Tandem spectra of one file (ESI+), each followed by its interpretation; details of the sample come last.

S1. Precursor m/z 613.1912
strong (>30%): 303.0497 [C15H11O7+] 315.0496 [C16H11O7+]
medium (5-30%): 79.0549 [C6H7+] 81.0341 [C5H5O+] 91.0547 [C7H7+] 93.0704 [C7H9+] 107.0859 [C8H11+] 121.1013 [C9H13+] 137.0234 [C7H5O3+] 149.0961 [C10H13O+] 153.0181 [C7H5O4+] 229.0494 [C13H9O4+]
weak (<5%): 69.0342 85.0290 95.0497 97.0288 105.0702 [C8H9+] 109.0286 119.0857 127.0391 131.0856 163.0389 165.0183 183.0295 257.0445 293.1381 423.1425 451.1383
Call: C31H33O13+; most likely C31H32O13 as [M+H]+. No structure assigned. Energy setting: 27.5.

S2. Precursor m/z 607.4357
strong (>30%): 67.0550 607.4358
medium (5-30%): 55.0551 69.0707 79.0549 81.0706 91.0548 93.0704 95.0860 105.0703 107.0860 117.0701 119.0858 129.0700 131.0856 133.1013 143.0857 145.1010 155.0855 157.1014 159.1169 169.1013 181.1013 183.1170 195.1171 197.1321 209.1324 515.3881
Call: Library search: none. No formula scored well. By mass alone: 169.1013 C13H13+, 159.1169 C12H15+, 157.1014 C12H13+, 155.0855 C12H11+, 145.1010 C11H13+, 143.0857 C11H11+, 133.1013 C10H13+, 131.0856 C10H11+, 129.0700 C10H9+, 119.0858 C9H11+, 117.0701 C9H9+, 107.0860 C8H11+, 105.0703 C8H9+, 95.0860 C7H11+, 93.0704 C7H9+, 91.0548 C7H7+. Often a marker: 91.0548 (benzyl or tropylium); isomers are possible. Energy setting: 27.5.

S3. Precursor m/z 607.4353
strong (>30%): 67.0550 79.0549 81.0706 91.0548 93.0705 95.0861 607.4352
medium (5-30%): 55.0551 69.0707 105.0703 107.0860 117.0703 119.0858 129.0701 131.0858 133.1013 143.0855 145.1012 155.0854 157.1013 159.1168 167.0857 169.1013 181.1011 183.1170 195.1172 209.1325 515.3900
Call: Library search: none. No formula scored well. By mass alone: 169.1013 C13H13+, 159.1168 C12H15+, 157.1013 C12H13+, 155.0854 C12H11+, 145.1012 C11H13+, 143.0855 C11H11+, 133.1013 C10H13+, 131.0858 C10H11+, 129.0701 C10H9+, 119.0858 C9H11+, 117.0703 C9H9+, 107.0860 C8H11+, 105.0703 C8H9+, 95.0861 C7H11+, 91.0548 C7H7+. Often a marker: 91.0548 (benzyl or tropylium); isomers are possible. Energy setting: 27.5.

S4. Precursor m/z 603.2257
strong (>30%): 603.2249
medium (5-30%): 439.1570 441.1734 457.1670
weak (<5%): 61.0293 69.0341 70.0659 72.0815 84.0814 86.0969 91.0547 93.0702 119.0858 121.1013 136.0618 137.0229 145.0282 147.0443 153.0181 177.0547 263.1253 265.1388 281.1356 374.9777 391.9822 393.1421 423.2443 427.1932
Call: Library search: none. No formula scored well. Mass differences fit C6H10O4 to 457.1670, C6H10O5 to 441.1734, C6H8O6 to 427.1932. By mass alone: 137.0229 C7H5O3+, 136.0618 C5H6N5+, 121.1013 C9H13+, 119.0858 C9H11+, 93.0702 C7H9+, 91.0547 C7H7+, 86.0969 C5H12N+, 69.0341 C4H5O+. Often a marker: 136.0618 (protonated adenine), 91.0547 (benzyl or tropylium), 86.0969 (leucine or isoleucine immonium); isomers are possible. Energy setting: 27.5.

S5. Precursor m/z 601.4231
strong (>30%): 165.0912 221.1538
medium (5-30%): 67.0547 81.0704 93.0704 95.0859 105.0703 107.0860 109.0652 119.0858 121.1014 129.0704 133.1011 135.0806 143.0857 145.1008 147.0803 147.1166 157.1014 159.1169 161.1328 181.1232 203.1437 222.1570 491.3526 521.3591 583.4105 601.4191
Call: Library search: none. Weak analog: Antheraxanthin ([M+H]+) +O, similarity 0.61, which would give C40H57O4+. Tentative formulas, best first: C40H57O4+ (92% of fragment height); C38H58NaO4+ (92% of fragment height). Top candidate: [M+H]+ of C40H56O4. If C40H57O4+: peaks explained: 491.3526 C33H47O3+, 221.1538 C14H21O2+, 203.1437 C14H19O+, 181.1232 C11H17O2+, 165.0912 C10H13O2+, 161.1328 C12H17+, 159.1169 C12H15+, 157.1014 C12H13+, 147.1166 C11H15+, 147.0803 C10H11O+, 145.1008 C11H13+, 143.0857 C11H11+, 135.0806 C9H11O+, 133.1011 C10H13+, 129.0704 C10H9+, 121.1014 C9H13+, 119.0858 C9H11+, 109.0652 C7H9O+, 107.0860 C8H11+, 105.0703 C8H9+, 95.0859 C7H11+, 93.0704 C7H9+, 81.0704 C6H9+, 67.0547 C5H7+. Energy setting: 27.5.

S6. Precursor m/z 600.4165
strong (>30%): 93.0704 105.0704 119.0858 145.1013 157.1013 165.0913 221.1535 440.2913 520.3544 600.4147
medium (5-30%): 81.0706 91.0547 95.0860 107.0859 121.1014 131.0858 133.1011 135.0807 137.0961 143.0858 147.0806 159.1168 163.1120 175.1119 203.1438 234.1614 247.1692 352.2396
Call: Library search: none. No formula scored well. By mass alone: 165.0913 C10H13O2+, 163.1120 C11H15O+, 159.1168 C12H15+, 157.1013 C12H13+, 145.1013 C11H13+, 143.0858 C11H11+, 137.0961 C9H13O+, 135.0807 C9H11O+, 133.1011 C10H13+, 131.0858 C10H11+, 121.1014 C9H13+, 119.0858 C9H11+, 107.0859 C8H11+, 105.0704 C8H9+, 95.0860 C7H11+, 93.0704 C7H9+, 91.0547 C7H7+. Often a marker: 91.0547 (benzyl or tropylium); isomers are possible. Energy setting: 27.5.

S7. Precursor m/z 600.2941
strong (>30%): 76.0223 [C2H6NS+] 162.0220 [C5H8NO3S+] 179.0485 275.2005 [C18H27O2+]
medium (5-30%): 58.9958 [C2H3S+] 67.0551 [C5H7+] 69.0707 [C5H9+] 79.0550 [C6H7+] 81.0706 [C6H9+] 84.0450 [C4H6NO+] 91.0548 [C7H7+] 93.0705 [C7H9+] 95.0860 [C7H11+] 105.0702 [C8H9+] 107.0860 [C8H11+] 116.0168 [C4H6NOS+] 119.0858 [C9H11+] 130.0498 [C5H8NO3+] 131.0857 [C10H11+] 133.1012 [C10H13+] 142.0323 [C6H8NOS+] 144.0113 [C5H6NO2S+] 145.1013 [C11H13+] 233.0592 293.2111 [C18H29O3+] 308.0911 368.2246 [C20H34NO3S+] 600.2944 [C28H46N3O9S+ precursor]
Call: Best ion formula, uncertain: C28H46N3O9S+. Likely class: Carboxylic acids and derivatives. Energy setting: 27.5.

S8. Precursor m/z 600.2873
strong (>30%): 136.0618 [C5H6N5+]
medium (5-30%): 81.0341 [C5H5O+] 193.1224 [C12H17O2+] 249.1121 [C14H17O4+]
weak (<5%): 61.0293 83.0861 85.0290 95.0498 97.0289 129.0699 131.0856 159.0807 187.0754 267.1589 285.1695 [C15H25O5+] 420.2236 438.2355 582.2762 600.2860 [C26H42N5O11+ precursor]
Call: Best ion formula, uncertain: C26H42N5O11+. Energy setting: 27.5.

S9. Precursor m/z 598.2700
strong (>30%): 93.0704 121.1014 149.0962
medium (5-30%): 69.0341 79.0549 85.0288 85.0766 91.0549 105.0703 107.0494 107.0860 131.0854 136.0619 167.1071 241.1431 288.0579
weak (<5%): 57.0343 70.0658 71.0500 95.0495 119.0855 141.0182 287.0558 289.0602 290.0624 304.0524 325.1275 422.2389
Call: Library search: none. No formula scored well. By mass alone: 167.1071 C10H15O2+, 149.0962 C10H13O+, 136.0619 C5H6N5+, 131.0854 C10H11+, 121.1014 C9H13+, 107.0860 C8H11+, 107.0494 C7H7O+, 105.0703 C8H9+, 93.0704 C7H9+, 85.0766 C4H9N2+, 85.0288 C4H5O2+. Energy setting: 27.5.

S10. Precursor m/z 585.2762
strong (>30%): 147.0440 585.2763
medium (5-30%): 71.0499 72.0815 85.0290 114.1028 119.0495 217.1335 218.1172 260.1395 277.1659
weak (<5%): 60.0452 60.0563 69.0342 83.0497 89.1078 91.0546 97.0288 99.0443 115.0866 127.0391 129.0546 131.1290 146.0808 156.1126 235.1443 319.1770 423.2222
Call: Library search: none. Tentative formulas, best first: C26H41N4O11+ (72% of fragment height). By mass alone: 114.1028 C5H12N3+, 97.0288 C5H5O2+. Energy setting: 27.5.

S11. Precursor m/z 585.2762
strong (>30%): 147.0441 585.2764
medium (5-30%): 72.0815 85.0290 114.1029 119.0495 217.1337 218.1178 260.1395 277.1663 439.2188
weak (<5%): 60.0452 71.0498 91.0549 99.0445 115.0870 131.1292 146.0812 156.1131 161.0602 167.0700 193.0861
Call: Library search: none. Tentative formulas, best first: C26H41N4O11+ (81% of fragment height). If C26H41N4O11+: main product ions: 277.1663 C14H21N4O2+, 260.1395 C14H18N3O2+, 218.1178 C13H16NO2+, 217.1337 C13H17N2O+, 147.0441 C9H7O2+, 119.0495 C8H7O+, 114.1029 C5H12N3+, 85.0290 C4H5O2+, 72.0815 C4H10N+. Energy setting: 27.5.

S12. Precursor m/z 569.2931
strong (>30%): 569.2932 [C27H46NaO11+ precursor]
weak (<5%): 83.0498 [C5H7O+] 91.0549 [C7H7+] 119.0862 [C9H11+] 185.0417 [C6H10NaO5+] 331.0993 [C12H20NaO9+] 407.2424 [C23H35O6+ loss of C4H11NaO5] 457.2055 [C20H34NaO10+ loss of C7H12O] 471.2215 487.2106
Call: C27H46NaO11+; most likely C27H46O11 as [M+Na]+. No structure assigned. Energy setting: 27.5.

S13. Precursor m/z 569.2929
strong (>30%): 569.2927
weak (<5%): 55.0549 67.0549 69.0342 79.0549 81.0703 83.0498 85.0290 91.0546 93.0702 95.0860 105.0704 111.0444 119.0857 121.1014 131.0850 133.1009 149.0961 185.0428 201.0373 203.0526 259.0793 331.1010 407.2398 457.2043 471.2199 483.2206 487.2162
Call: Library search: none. No formula scored well. Mass differences fit C6H10O5 to 407.2398. By mass alone: 149.0961 C10H13O+, 133.1009 C10H13+, 121.1014 C9H13+, 119.0857 C9H11+, 111.0444 C6H7O2+, 105.0704 C8H9+, 95.0860 C7H11+, 93.0702 C7H9+, 91.0546 C7H7+, 81.0703 C6H9+. Often a marker: 91.0546 (benzyl or tropylium); isomers are possible. Energy setting: 27.5.

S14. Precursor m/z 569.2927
strong (>30%): 569.2929 [C27H46NaO11+ precursor]
weak (<5%): 79.0552 [C6H7+] 83.0111 [C2H4NaO2+] 83.0497 [C5H7O+] 93.0703 [C7H9+] 95.0110 [C3H4NaO2+] 184.0735 [C9H12O4+•] 185.0425 [C6H10NaO5+] 201.0375 [C6H10NaO6+] 203.0529 [C6H12NaO6+] 259.0797 [C9H16NaO7+] 331.1013 407.2390 412.9488 457.2053 [C20H34NaO10+ loss of C7H12O] 471.2209 [C21H36NaO10+ loss of C6H10O] 551.2879
Call: C27H46NaO11+; most likely C27H46O11 as [M+Na]+. No structure assigned. Energy setting: 27.5.

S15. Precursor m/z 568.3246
strong (>30%): 86.0970 [C5H12N+] 184.0733 [C5H15NO4P+]
medium (5-30%): 60.0816 [C3H10N+] 104.1074 [C5H14NO+] 125.0000 [C2H6O4P+]
weak (<5%): 71.0738 98.9846 568.3259 [C26H51NO10P+ precursor]
Call: Tentatively the lipid PC 18:1;O2 (C26H50NO10P, [M+H]+). Energy setting: 27.5.

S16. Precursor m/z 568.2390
strong (>30%): 93.0704 [C7H9+] 121.1013 [C9H13+] 124.0395 [C6H6NO2+] 281.1383 [C15H21O5+]
medium (5-30%): 69.0343 [C4H5O+] 79.0550 [C6H7+] 81.0705 [C6H9+] 85.0291 [C4H5O2+] 91.0547 [C7H7+] 97.0289 [C5H5O2+] 131.0857 [C10H11+] 149.0961 [C10H13O+]
weak (<5%): 55.0551 57.0344 67.0550 71.0499 [C4H7O+] 80.0500 95.0495 [C6H7O+] 95.0860 96.0449 105.0701 [C8H9+] 107.0859 [C8H11+] 111.0444 115.0393 119.0856 129.0546 299.1482 445.2080
Call: Best ion formula, uncertain: C27H38NO12+. Energy setting: 27.5.

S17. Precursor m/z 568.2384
strong (>30%): 69.0343 [C4H5O+] 93.0704 [C7H9+] 121.1014 [C9H13+] 124.0395 [C6H6NO2+] 281.1384 [C15H21O5+]
medium (5-30%): 57.0342 [C3H5O+] 70.0658 [C4H8N+] 73.0290 [C3H5O2+] 79.0548 [C6H7+] 81.0704 [C6H9+] 85.0291 [C4H5O2+] 86.0969 [C5H12N+] 91.0547 [C7H7+] 95.0496 [C6H7O+] 95.0862 [C7H11+] 97.0289 [C5H5O2+] 105.0701 [C8H9+] 107.0859 [C8H11+] 115.0393 [C5H7O3+] 119.0857 [C9H11+] 131.0851 [C10H11+] 149.0964 [C10H13O+] 303.0499 [C15H11O7+] 304.0526
weak (<5%): 71.0498 [C4H7O+] 83.0498 [C5H7O+] 111.0440 [C6H7O2+] 299.1489 [C15H23O6+]
Call: Best ion formula, uncertain: C27H38NO12+. Energy setting: 27.5.

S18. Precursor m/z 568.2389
strong (>30%): 93.0704 [C7H9+] 121.1014 [C9H13+] 124.0395 [C6H6NO2+] 281.1383 [C15H21O5+]
medium (5-30%): 69.0343 [C4H5O+] 79.0549 [C6H7+] 85.0290 [C4H5O2+] 91.0548 [C7H7+] 97.0288 [C5H5O2+] 131.0857 [C10H11+] 149.0962 [C10H13O+]
weak (<5%): 57.0343 71.0500 80.0501 81.0705 [C6H9+] 95.0497 [C6H7O+] 96.0447 105.0702 [C8H9+] 107.0858 [C8H11+] 111.0445 115.0392 119.0857 129.0548 299.1485 427.1949
Call: Best ion formula, uncertain: C27H38NO12+. Energy setting: 27.5.

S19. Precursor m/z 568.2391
strong (>30%): 69.0343 [C4H5O+] 93.0704 [C7H9+] 121.1014 [C9H13+] 124.0395 [C6H6NO2+] 281.1384 [C15H21O5+]
medium (5-30%): 55.0186 [C3H3O+] 57.0344 [C3H5O+] 70.0659 [C4H8N+] 71.0499 [C4H7O+] 79.0549 [C6H7+] 81.0705 [C6H9+] 85.0291 [C4H5O2+] 86.0969 [C5H12N+] 91.0548 [C7H7+] 95.0498 [C6H7O+] 97.0290 [C5H5O2+] 105.0703 [C8H9+] 107.0858 [C8H11+] 111.0443 [C6H7O2+] 115.0394 [C5H7O3+] 119.0857 [C9H11+] 129.0552 [C6H9O3+] 131.0857 [C10H11+] 149.0963 [C10H13O+] 299.1482 [C15H23O6+] 303.0504 [C15H11O7+] 304.0536 427.1982
Call: Best ion formula, uncertain: C27H38NO12+. Energy setting: 27.5.

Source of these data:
Organism listed for the study: Albizia julibrissin
Mass spectrometer: Q Exactive
Data set: Reference metabolome of Albizia julibrissin, several tissues, redundant spectra removed
